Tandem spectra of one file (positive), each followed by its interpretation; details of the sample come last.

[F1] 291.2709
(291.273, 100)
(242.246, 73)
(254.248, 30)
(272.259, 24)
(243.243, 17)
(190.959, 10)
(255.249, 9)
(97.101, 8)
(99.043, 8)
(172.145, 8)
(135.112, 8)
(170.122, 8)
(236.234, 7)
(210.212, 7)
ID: Tentative composition C16H36NO3+. The selected precursor is its M+1 isotope peak. Estimated probability 0.61. Elutes at 4.9 min.

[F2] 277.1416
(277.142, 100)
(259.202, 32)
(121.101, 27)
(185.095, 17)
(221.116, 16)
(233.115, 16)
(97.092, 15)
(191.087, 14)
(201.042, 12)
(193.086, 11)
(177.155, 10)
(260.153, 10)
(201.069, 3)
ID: Tentative composition C14H22NaO4+. A better scan would help confirm this. Elutes at 4.5 min.

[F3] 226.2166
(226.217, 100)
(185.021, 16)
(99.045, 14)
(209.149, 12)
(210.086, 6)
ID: Tentative composition C14H28NO+. A better scan would help confirm this. Elutes at 4.5 min.

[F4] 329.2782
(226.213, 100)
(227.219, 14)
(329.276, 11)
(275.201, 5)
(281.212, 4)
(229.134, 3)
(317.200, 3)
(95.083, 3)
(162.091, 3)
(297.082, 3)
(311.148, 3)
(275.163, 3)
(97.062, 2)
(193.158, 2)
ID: Tentative composition C18H37N2O3+. This ion alone may not settle the call. Much of the strong signal is not assigned to this ion. Elutes at 4.3 min.

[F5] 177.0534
(149.023, 100) "C8H5O3+ (C2H4 lost)"
(147.125, 24)
(150.025, 18)
(177.053, 12) "C10H9O3+ (precursor)"
ID: Tentative composition C10H9O3+. May be an in-source fragment. Estimated probability 0.52. Elutes at 4.7 min.

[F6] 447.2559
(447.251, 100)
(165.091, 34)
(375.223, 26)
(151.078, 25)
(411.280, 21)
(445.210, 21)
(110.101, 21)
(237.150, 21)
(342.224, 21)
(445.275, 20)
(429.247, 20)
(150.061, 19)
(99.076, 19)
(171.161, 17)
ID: Mass differences fit H2O to 429.247, HCl to 411.280. Formula: undetermined. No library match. Elutes at 4.3 min.

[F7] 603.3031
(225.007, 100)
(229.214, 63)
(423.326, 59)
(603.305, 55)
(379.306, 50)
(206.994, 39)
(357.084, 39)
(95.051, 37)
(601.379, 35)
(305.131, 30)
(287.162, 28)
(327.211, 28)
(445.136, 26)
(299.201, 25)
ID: Formula: undetermined. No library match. Elutes at 5.3 min.

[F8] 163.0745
(163.075, 100) "C10H11O2+ (precursor)"
(105.035, 34) "C7H5O+ (C3H6O lost)"
(117.069, 16) "C9H9+ (CH2O2 lost)"
ID: C10H11O2+; most likely C10H10O2 as [M+H]+. No structure assigned. A better scan would help confirm this. Estimated probability 0.79. Elutes at 4.0 min.
Structure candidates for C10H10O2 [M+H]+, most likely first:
  6-(furan-2-yl)hex-5-yn-2-one, CC(=O)CCC#Cc1ccco1: 0.21
  Benzoylacetone, CC(=O)CC(=O)c1ccccc1: 0.16
  1-(7-methoxycyclohepta-1,3,4,6-tetraen-1-yl)ethanone, COC1=CC=C=CC=C1C(C)=O: 0.16
  Allyl benzoate, C=CCOC(=O)c1ccccc1: 0.04
  other: 0.43

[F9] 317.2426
(317.242, 100) "C16H33N2O4+ (precursor)"
(198.184, 87) "C12H24NO+ from *CCNC(=O)CCCCCCCCC"
(199.188, 9)
(149.058, 4)
(212.196, 2)
(271.238, 2)
(271.164, 1)
(299.144, 1)
(315.235, 1)
(105.032, 1)
(300.219, 1)
(153.091, 1)
(128.069, 1)
(275.137, 1)
ID: [M+H]+ of C16H32N2O4, probably 2-[2-(decanoylamino)ethyl-(2-hydroxyethyl)amino]acetic acid, CCCCCCCCCC(=O)NCCN(CCO)CC(=O)O. Likely class: Carboxylic acids and derivatives. Estimated probability 0.76. Elutes at 3.9 min.
Structure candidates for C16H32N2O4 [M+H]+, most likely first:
  2-[2-(decanoylamino)ethyl-(2-hydroxyethyl)amino]acetic acid, CCCCCCCCCC(=O)NCCN(CCO)CC(=O)O: 0.76
  other: 0.24

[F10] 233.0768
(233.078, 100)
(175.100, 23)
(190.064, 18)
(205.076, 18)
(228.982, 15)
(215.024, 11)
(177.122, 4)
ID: Tentative composition C11H14NaO4+. A better scan would help confirm this. Elutes at 3.7 min.

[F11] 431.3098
(254.245, 100) "C16H32NO+ (C6H11NO5 lost)"
(298.274, 20) "C18H36NO2+ (C4H7NO4 lost)"
(255.249, 18)
(431.306, 9) "C22H43N2O6+ (precursor)"
(299.279, 6)
(312.249, 4)
(212.207, 2)
(256.247, 2)
(171.093, 2)
(429.118, 2)
(429.269, 2)
(241.049, 2)
(156.092, 2)
(349.227, 2)
ID: [M+H]+ of C22H42N2O6; a weak lead is CCCCCCCCCCCCCC(=O)N(CCO)CCN(CC(=O)O)CC(=O)O or something close to it. Likely class: Carboxylic acids and derivatives. A better scan would help confirm this. Estimated probability 0.61. Elutes at 5.1 min.
Structure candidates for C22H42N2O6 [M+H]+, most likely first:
  CCCCCCCCCCCCCC(=O)N(CCO)CCN(CC(=O)O)CC(=O)O: 0.61
  other: 0.39

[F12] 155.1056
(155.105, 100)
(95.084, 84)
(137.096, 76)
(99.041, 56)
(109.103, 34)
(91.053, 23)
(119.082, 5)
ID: Mass differences fit H2O to 137.096, C2H4O2 to 95.084. Formula: undetermined. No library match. Elutes at 3.6 min.

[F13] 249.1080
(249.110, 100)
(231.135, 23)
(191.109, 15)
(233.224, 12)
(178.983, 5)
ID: Tentative composition C12H18NaO4+. A better scan would help confirm this. Elutes at 3.7 min.

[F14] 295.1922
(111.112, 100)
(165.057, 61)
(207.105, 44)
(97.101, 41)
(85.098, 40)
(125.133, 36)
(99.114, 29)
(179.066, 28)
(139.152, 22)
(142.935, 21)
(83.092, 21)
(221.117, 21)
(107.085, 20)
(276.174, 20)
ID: C14H31O4S+; most likely C14H30O4S as [M+H]+. No structure assigned. Much of the strong signal is not assigned to this ion. Elutes at 4.8 min.

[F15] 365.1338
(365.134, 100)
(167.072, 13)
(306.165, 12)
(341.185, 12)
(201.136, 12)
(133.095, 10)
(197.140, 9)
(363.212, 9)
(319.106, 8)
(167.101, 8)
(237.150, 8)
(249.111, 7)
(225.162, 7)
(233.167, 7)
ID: Tentative composition C20H22NaO5+. This ion alone may not settle the call. Elutes at 4.3 min.

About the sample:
Organism: Homo sapiens
Mass spectrometer: maXis
Preparation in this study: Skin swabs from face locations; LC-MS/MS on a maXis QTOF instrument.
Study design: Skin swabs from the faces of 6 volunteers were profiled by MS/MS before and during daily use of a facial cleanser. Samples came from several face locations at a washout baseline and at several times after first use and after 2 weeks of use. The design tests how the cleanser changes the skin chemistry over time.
Material: facial skin swab
Time: day 1, 4 hours after first use
Treatment: Colgate facial cleanser
Title: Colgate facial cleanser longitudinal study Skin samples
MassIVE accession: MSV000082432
